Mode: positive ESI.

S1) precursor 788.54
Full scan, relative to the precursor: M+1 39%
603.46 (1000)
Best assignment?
Ion formula probably C42H79NO10P+. This scan alone may not settle the call. Eluted at 93.6 min. Energy setting: 35.

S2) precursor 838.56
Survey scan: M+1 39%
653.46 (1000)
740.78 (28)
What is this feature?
Ion formula probably C46H81NO10P+. This scan alone may not settle the call. Eluted at 93.7 min. Energy setting: 35.

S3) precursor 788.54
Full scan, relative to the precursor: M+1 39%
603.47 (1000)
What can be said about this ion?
Ion formula probably C42H79NO10P+. This scan alone may not settle the call. Eluted at 93.6 min. Energy setting: 35.

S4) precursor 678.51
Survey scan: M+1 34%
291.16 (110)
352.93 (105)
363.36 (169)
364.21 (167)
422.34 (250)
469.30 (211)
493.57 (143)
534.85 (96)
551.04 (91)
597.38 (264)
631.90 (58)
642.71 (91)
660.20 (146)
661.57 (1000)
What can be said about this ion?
Ion formula probably C36H73NO8P+. Eluted at 93.7 min. Energy setting: 35.

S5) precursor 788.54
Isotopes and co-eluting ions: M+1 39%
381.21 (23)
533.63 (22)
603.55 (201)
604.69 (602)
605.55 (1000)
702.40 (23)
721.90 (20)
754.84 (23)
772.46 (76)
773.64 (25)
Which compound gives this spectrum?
Ion formula probably C42H79NO10P+. This scan alone may not settle the call. Eluted at 93.5 min. Energy setting: 35.

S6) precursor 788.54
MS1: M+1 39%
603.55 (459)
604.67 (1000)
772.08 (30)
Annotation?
Ion formula probably C42H79NO10P+. This scan alone may not settle the call. Eluted at 93.5 min. Energy setting: 35.

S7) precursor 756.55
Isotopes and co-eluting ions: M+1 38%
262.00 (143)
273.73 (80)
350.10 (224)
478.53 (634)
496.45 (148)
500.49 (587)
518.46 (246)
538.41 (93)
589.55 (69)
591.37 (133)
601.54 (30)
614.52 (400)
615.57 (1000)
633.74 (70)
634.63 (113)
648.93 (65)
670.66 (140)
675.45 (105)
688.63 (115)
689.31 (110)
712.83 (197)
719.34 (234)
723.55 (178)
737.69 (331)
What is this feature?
A weak lead: PC 34:3, C42H78NO8P, [M+H]+. Eluted at 93.7 min. Energy setting: 35.

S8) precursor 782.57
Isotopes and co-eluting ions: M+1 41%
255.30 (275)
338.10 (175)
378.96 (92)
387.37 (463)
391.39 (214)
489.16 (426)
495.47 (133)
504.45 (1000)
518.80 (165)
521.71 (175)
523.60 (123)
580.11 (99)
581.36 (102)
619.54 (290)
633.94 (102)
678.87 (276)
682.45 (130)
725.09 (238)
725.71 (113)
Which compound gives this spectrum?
A weak lead: PC 36:4, C44H80NO8P, [M+H]+. Eluted at 93.8 min. Energy setting: 35.

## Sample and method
Listed for the study as a whole: food metagenome, blank sample
MS platform: LTQ-FT (Thermo Fisher Scientific)
Sample: organism: food metagenome; food: Bread
Study: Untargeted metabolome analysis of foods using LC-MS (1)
